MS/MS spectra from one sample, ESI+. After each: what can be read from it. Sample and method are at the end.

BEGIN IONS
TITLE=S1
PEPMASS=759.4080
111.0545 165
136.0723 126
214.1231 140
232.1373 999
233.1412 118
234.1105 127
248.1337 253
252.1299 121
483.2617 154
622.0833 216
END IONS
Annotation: No formula scored well. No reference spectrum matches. RT 247 s.

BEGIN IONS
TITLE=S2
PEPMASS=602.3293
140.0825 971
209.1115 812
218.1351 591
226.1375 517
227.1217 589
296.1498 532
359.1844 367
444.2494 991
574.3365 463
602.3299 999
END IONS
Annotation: Losses from the precursor: CO to 574.3365. No formula scored well. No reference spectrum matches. RT 494 s.

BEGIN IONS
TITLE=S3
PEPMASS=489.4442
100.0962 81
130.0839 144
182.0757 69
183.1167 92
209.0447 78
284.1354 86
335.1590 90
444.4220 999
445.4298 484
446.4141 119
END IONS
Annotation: Losses from the precursor: CH3NO to 444.4220. Candidate ion formulas, none certain: C31H57N2O2+ (58% of fragment height). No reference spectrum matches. RT 595 s.

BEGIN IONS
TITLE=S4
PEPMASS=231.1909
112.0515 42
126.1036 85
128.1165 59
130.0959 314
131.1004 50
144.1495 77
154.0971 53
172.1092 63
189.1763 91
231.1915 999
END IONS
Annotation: Small ions: 144.1495 C7H18N3+, 130.0959 C5H12N3O+, 128.1165 C6H14N3+. No formula scored well. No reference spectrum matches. RT 103 s.

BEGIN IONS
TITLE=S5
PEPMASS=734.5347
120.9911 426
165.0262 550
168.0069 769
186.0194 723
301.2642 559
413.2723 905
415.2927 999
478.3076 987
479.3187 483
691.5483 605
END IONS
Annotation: Candidate ion formulas, none certain: C39H77NO9P+ (82% of fragment height). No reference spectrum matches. RT 1208 s.

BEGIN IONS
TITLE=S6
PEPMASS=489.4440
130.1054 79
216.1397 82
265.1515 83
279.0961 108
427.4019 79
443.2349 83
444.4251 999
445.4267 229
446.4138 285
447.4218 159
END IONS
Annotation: Losses from the precursor: CH3NO to 444.4251. Candidate ion formulas, none certain: C31H57N2O2+ (43% of fragment height). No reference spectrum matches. RT 1117 s.

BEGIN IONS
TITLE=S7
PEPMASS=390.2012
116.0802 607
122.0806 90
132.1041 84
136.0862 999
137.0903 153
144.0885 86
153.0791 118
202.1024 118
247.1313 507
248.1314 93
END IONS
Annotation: Small ions: 122.0806 C4H12NO3+, 116.0802 C4H10N3O+. Candidate ion formulas, none certain: C20H28N3O5+ (85% of fragment height). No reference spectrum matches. RT 542 s.

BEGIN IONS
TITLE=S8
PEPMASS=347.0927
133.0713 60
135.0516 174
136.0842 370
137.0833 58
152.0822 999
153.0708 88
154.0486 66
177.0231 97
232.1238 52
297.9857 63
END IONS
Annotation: No formula scored well. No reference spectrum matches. RT 1012 s.

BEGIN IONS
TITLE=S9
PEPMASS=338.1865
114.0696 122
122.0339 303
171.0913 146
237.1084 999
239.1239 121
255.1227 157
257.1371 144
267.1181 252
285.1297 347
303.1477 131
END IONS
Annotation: Losses from the precursor: H2O + NH3 to 303.1477. No formula scored well. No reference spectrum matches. RT 97 s.

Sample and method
Species named by the depositors: Colostethus panamansis
Acquired on: maXis
Extract: ethyl acetate
Medium: R2A broth
Setting: dorsal skin
Title: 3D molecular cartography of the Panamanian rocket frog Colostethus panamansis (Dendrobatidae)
